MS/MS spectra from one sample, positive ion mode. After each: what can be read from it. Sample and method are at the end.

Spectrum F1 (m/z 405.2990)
55.0538,0.225 (C4H7+)
57.0331,0.202 (C3H5O+)
57.0695,0.499 (C4H9+)
67.0537,0.598 (C5H7+)
69.0694,0.389 (C5H9+)
71.0850,0.374 (C5H11+)
79.0535,0.191 (C6H7+)
81.0693,0.913 (C6H9+)
83.0850,0.335 (C6H11+)
85.1006,0.200 (C6H13+)
91.0537,0.175 (C7H7+)
93.0692,0.378 (C7H9+)
95.0848,1.000 (C7H11+)
97.1004,0.196 (C7H13+)
105.0690,0.211 (C8H9+)
107.0847,0.289 (C8H11+)
109.1004,0.562 (C8H13+)
117.0689,0.156 (C9H9+)
119.0846,0.381 (C9H11+)
121.1004,0.344 (C9H13+)
123.1160,0.226 (C9H15+)
131.0848,0.336 (C10H11+)
133.1004,0.409 (C10H13+)
135.1160,0.287 (C10H15+)
145.1005,0.339 (C11H13+)
147.1161,0.247 (C11H15+)
159.1158,0.319 (C12H15+)
161.1315,0.229 (C12H17+)
173.1315,0.380 (C13H17+)
175.1475,0.215 (C13H19+)
187.1473,0.201 (C14H19+)
189.1628,0.168 (C14H21+)
201.1627,0.278 (C15H21+)
215.1776,0.182 (C16H23+ loss of C9H18O4)
313.2517,0.648
405.2993,0.857 (precursor)
Likely formula C25H40O4 ([M+H]+, ion C25H41O4+). Observed at 13.5 min.

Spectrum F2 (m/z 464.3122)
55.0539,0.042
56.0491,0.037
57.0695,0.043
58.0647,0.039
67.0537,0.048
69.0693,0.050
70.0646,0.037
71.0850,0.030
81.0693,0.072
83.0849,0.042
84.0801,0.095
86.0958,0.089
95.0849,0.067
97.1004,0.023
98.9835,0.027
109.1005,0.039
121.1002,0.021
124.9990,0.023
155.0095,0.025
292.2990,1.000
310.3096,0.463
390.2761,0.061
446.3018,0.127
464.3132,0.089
The ion is C23H47NO6P+. Observed at 13.5 min.

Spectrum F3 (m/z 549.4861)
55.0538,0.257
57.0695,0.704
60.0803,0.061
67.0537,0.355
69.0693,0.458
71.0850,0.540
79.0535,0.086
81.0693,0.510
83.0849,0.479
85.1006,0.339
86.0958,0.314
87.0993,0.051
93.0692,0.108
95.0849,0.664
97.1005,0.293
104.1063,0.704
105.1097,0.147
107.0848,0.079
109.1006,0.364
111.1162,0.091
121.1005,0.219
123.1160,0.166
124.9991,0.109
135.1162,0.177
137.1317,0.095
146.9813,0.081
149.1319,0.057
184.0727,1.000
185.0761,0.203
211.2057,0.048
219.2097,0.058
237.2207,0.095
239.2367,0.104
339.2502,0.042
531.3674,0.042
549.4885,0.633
Small ions: 149.1319 C11H17+, 137.1317 C10H17+, 135.1162 C10H15+, 123.1160 C9H15+, 121.1005 C9H13+, 111.1162 C8H15+, 109.1006 C8H13+, 107.0848 C8H11+, 104.1063 C5H14NO+, 97.1005 C7H13+, 95.0849 C7H11+, 93.0692 C7H9+, 86.0958 C5H12N+, 85.1006 C6H13+, 83.0849 C6H11+, 81.0693 C6H9+, 79.0535 C6H7+, 71.0850 C5H11+, 69.0693 C5H9+, 67.0537 C5H7+, 60.0803 C3H10N+, 57.0695 C4H9+, 55.0538 C4H7+. Often a marker: 104.1063 (choline); isomers are possible. Observed at 13.5 min.

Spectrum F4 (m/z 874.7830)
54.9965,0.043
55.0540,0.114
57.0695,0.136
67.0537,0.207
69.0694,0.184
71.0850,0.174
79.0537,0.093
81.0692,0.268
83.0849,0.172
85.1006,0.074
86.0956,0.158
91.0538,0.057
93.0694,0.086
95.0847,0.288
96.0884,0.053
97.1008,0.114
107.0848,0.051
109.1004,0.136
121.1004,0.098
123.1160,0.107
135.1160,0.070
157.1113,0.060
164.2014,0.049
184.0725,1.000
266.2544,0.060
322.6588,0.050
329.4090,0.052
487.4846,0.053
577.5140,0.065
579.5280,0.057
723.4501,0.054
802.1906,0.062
Small ions: 135.1160 C10H15+, 123.1160 C9H15+, 121.1004 C9H13+, 109.1004 C8H13+, 107.0848 C8H11+, 97.1008 C7H13+, 95.0847 C7H11+, 93.0694 C7H9+, 91.0538 C7H7+, 86.0956 C5H12N+, 85.1006 C6H13+, 83.0849 C6H11+, 81.0692 C6H9+, 79.0537 C6H7+, 71.0850 C5H11+, 69.0694 C5H9+, 67.0537 C5H7+, 57.0695 C4H9+, 55.0540 C4H7+. Observed at 13.5 min.

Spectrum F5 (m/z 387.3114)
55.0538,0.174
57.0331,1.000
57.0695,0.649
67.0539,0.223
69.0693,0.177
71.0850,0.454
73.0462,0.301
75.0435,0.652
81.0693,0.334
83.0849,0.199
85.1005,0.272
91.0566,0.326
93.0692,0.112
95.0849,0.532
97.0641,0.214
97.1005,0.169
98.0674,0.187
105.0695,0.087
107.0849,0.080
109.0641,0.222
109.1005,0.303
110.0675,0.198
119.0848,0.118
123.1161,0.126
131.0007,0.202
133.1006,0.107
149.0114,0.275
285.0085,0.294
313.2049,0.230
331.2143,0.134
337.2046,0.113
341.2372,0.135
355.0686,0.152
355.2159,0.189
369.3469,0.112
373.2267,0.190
Small ions: 133.1006 C10H13+, 123.1161 C9H15+, 119.0848 C9H11+, 109.1005 C8H13+, 109.0641 C7H9O+, 107.0849 C8H11+, 105.0695 C8H9+, 97.1005 C7H13+, 97.0641 C6H9O+, 95.0849 C7H11+, 93.0692 C7H9+, 85.1005 C6H13+, 83.0849 C6H11+, 81.0693 C6H9+, 75.0435 C3H7O2+, 71.0850 C5H11+, 69.0693 C5H9+, 67.0539 C5H7+, 57.0695 C4H9+, 57.0331 C3H5O+, 55.0538 C4H7+. Observed at 13.5 min.

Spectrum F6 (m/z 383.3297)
55.0538,0.049 (C4H7+)
57.0694,0.092 (C4H9+)
67.0536,0.061 (C5H7+)
69.0692,0.106 (C5H9+)
71.0849,0.063 (C5H11+)
79.0535,0.044 (C6H7+)
81.0691,0.280 (C6H9+)
83.0848,0.076 (C6H11+)
93.0691,0.101 (C7H9+)
95.0847,0.237 (C7H11+)
97.0639,0.055 (C6H9O+)
97.1004,0.052 (C7H13+)
105.0690,0.052 (C8H9+)
107.0846,0.173 (C8H11+)
109.1002,0.157 (C8H13+)
119.0846,0.065 (C9H11+)
121.1002,0.121 (C9H13+)
123.1159,0.065 (C9H15+)
133.1002,0.073 (C10H13+)
135.1159,0.150 (C10H15+)
145.1002,0.059 (C11H13+)
147.1159,0.067 (C11H15+)
149.0951,0.048 (C10H13O+)
149.1315,0.086 (C11H17+)
157.1000,0.045 (C12H13+)
159.1158,0.071 (C12H15+)
161.0950,0.109 (C11H13O+)
161.1315,0.052 (C12H17+)
163.1107,0.060 (C11H15O+)
163.1471,0.102 (C12H19+)
173.1316,0.043 (C13H17+)
175.1107,0.097 (C12H15O+)
247.2409,0.163 (C18H31+ loss of C9H12O)
257.2251,0.046 (C19H29+ loss of C8H14O)
365.3195,0.071
383.3297,1.000 (precursor)
[M+H]+ of C27H42O; a weak lead is 3,5-cholestadien-7-one, CC(C)CCCC(C)C1CCC2C3C(=O)C=C4C=CCCC4(C)C3CCC12C or something close to it. Observed at 13.5 min.
Structure candidates for C27H42O [M+H]+, most likely first: 3,5-cholestadien-7-one, CC(C)CCCC(C)C1CCC2C3C(=O)C=C4C=CCCC4(C)C3CCC12C (41%) | CC(C)CCCC(C)C1CCC2C3=CC=C4CC(=O)CCC4(C)C3CCC21C (20%) | CC(C)CCCC(C)C1CCC2C3=CC(=O)C4CC=CCC4(C)C3CCC21C (6%) | not listed (33%)

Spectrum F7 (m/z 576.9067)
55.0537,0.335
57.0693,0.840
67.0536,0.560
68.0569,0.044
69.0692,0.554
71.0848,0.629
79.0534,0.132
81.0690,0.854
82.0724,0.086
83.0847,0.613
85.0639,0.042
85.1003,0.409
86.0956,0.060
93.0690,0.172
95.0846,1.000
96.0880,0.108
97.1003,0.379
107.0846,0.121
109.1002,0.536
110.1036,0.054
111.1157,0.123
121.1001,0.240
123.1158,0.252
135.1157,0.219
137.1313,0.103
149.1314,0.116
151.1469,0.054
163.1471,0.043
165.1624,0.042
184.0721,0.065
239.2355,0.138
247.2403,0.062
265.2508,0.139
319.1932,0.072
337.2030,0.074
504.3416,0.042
Small ions: 151.1469 C11H19+, 149.1314 C11H17+, 137.1313 C10H17+, 135.1157 C10H15+, 123.1158 C9H15+, 121.1001 C9H13+, 111.1157 C8H15+, 109.1002 C8H13+, 107.0846 C8H11+, 97.1003 C7H13+, 95.0846 C7H11+, 93.0690 C7H9+, 86.0956 C5H12N+, 85.1003 C6H13+, 83.0847 C6H11+, 81.0690 C6H9+, 79.0534 C6H7+, 71.0848 C5H11+, 69.0692 C5H9+, 67.0536 C5H7+, 57.0693 C4H9+, 55.0537 C4H7+. Observed at 13.5 min.

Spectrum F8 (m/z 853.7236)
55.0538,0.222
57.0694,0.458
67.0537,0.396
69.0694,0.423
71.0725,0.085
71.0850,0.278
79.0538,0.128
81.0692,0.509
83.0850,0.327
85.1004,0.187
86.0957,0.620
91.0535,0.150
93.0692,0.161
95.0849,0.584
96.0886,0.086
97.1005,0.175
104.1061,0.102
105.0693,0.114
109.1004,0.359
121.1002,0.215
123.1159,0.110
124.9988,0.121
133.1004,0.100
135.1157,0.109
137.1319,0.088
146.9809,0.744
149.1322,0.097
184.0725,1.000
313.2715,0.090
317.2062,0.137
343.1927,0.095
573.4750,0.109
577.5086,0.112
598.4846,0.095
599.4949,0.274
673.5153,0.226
Small ions: 137.1319 C10H17+, 135.1157 C10H15+, 133.1004 C10H13+, 123.1159 C9H15+, 121.1002 C9H13+, 109.1004 C8H13+, 105.0693 C8H9+, 104.1061 C5H14NO+, 97.1005 C7H13+, 95.0849 C7H11+, 93.0692 C7H9+, 91.0535 C7H7+, 86.0957 C5H12N+, 85.1004 C6H13+, 83.0850 C6H11+, 81.0692 C6H9+, 79.0538 C6H7+, 71.0850 C5H11+, 69.0694 C5H9+, 67.0537 C5H7+, 57.0694 C4H9+, 55.0538 C4H7+. Observed at 13.5 min.

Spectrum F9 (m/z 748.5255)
55.0539,0.172 (C4H7+)
57.0332,0.136 (C3H5O+)
57.0696,0.115 (C4H9+)
67.0537,0.620 (C5H7+)
68.0571,0.119
69.0693,0.201 (C5H9+)
79.0536,0.588 (C6H7+)
81.0693,0.552 (C6H9+)
83.0852,0.121 (C6H11+)
86.0960,0.126 (C5H12N+)
91.0535,0.433 (C7H7+)
92.0567,0.180
93.0692,0.543 (C7H9+)
94.0725,0.166
95.0849,0.365 (C7H11+)
96.0885,0.112
97.1006,0.115 (C7H13+)
105.0692,0.290 (C8H9+)
107.0849,0.261 (C8H11+)
109.1007,0.184 (C8H13+)
117.0693,0.178 (C9H9+)
119.0848,0.240 (C9H11+)
121.1004,0.171 (C9H13+)
131.0845,0.121 (C10H11+)
133.1004,0.150 (C10H13+)
146.9809,0.569
184.0725,0.670 (C5H15NO4P+)
266.2837,0.290
267.2860,0.197
364.2626,0.221
365.2637,0.280
366.2663,0.197
385.2727,0.427
386.2764,1.000
387.2796,0.840
626.5092,0.122
Tentative composition C43H75NO7P+. Observed at 13.5 min.

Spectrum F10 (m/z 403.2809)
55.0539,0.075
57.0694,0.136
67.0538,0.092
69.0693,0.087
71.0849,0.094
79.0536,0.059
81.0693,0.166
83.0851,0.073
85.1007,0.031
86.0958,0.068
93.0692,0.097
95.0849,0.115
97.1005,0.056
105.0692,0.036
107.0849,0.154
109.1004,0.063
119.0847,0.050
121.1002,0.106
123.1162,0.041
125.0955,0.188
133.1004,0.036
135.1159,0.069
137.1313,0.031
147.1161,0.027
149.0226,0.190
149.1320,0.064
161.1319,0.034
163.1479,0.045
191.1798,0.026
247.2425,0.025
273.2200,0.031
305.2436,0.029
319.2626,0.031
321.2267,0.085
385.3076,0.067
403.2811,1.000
Small ions: 161.1319 C12H17+, 149.1320 C11H17+, 147.1161 C11H15+, 137.1313 C10H17+, 135.1159 C10H15+, 133.1004 C10H13+, 125.0955 C8H13O+, 123.1162 C9H15+, 121.1002 C9H13+, 119.0847 C9H11+, 109.1004 C8H13+, 107.0849 C8H11+, 105.0692 C8H9+, 97.1005 C7H13+, 95.0849 C7H11+, 93.0692 C7H9+, 86.0958 C5H12N+, 85.1007 C6H13+, 83.0851 C6H11+, 81.0693 C6H9+, 79.0536 C6H7+, 71.0849 C5H11+, 69.0693 C5H9+, 67.0538 C5H7+, 57.0694 C4H9+, 55.0539 C4H7+. Often a marker: 86.0958 (leucine or isoleucine immonium); isomers are possible. Observed at 13.6 min.

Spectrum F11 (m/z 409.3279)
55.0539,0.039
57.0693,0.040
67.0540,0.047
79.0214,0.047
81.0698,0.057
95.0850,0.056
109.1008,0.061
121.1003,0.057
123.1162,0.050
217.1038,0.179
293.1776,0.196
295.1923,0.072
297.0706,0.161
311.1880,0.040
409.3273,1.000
Small ions: 123.1162 C9H15+, 121.1003 C9H13+, 109.1008 C8H13+, 95.0850 C7H11+, 81.0698 C6H9+, 67.0540 C5H7+, 57.0693 C4H9+, 55.0539 C4H7+. Observed at 13.6 min.

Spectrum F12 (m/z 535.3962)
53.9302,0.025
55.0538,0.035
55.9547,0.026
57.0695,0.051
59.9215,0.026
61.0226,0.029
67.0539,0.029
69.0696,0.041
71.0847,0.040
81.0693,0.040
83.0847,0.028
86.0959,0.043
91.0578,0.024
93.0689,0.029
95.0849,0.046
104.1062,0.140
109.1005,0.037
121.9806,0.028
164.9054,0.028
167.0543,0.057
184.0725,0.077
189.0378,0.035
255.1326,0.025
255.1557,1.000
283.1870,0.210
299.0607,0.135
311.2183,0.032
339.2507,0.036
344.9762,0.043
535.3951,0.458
Small ions: 104.1062 C5H14NO+, 57.0695 C4H9+. Observed at 13.6 min.

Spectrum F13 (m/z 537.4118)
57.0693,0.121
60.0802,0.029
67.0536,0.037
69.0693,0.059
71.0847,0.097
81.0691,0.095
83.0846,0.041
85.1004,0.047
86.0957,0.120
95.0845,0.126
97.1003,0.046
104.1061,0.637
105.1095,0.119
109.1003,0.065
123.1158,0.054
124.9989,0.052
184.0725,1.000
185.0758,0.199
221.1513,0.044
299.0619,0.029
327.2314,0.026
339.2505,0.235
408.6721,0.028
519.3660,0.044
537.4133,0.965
Small ions: 123.1158 C9H15+, 109.1003 C8H13+, 104.1061 C5H14NO+, 95.0845 C7H11+, 86.0957 C5H12N+, 81.0691 C6H9+, 71.0847 C5H11+, 69.0693 C5H9+, 57.0693 C4H9+. Often a marker: 104.1061 (choline); isomers are possible. Observed at 13.6 min.

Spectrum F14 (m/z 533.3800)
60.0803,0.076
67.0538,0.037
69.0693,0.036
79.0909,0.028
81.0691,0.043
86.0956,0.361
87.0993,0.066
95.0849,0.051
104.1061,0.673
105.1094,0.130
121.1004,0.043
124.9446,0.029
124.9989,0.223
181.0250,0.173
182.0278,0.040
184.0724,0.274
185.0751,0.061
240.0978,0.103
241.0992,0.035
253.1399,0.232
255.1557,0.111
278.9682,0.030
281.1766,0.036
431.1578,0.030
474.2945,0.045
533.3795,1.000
Small ions: 121.1004 C9H13+, 104.1061 C5H14NO+, 95.0849 C7H11+, 86.0956 C5H12N+, 81.0691 C6H9+, 69.0693 C5H9+, 67.0538 C5H7+, 60.0803 C3H10N+. Often a marker: 104.1061 (choline); isomers are possible. Observed at 13.6 min.

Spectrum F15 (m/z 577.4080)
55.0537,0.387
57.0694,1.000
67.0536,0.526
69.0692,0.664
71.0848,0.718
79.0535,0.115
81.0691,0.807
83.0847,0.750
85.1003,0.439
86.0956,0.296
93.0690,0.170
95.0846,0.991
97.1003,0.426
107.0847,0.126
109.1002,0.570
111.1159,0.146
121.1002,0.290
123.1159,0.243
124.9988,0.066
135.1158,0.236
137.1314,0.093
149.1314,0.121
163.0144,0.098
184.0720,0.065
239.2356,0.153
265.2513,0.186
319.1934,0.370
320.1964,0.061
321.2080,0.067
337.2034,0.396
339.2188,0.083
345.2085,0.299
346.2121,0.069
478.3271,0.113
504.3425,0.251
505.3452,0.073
Small ions: 149.1314 C11H17+, 137.1314 C10H17+, 135.1158 C10H15+, 123.1159 C9H15+, 121.1002 C9H13+, 111.1159 C8H15+, 109.1002 C8H13+, 107.0847 C8H11+, 97.1003 C7H13+, 95.0846 C7H11+, 93.0690 C7H9+, 86.0956 C5H12N+, 85.1003 C6H13+, 83.0847 C6H11+, 81.0691 C6H9+, 79.0535 C6H7+, 71.0848 C5H11+, 69.0692 C5H9+, 67.0536 C5H7+, 57.0694 C4H9+, 55.0537 C4H7+. Observed at 13.6 min.

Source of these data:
Organism or sample type: Homo sapiens
Instrument: Orbitrap Fusion Lumos
Preparation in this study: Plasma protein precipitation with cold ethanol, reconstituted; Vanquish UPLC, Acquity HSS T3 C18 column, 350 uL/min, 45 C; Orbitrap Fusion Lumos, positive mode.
Extract: cold ethanol protein precipitation
Method: C18 HSS T3, positive mode
Material: plasma (NIST SRM 1950)
Study: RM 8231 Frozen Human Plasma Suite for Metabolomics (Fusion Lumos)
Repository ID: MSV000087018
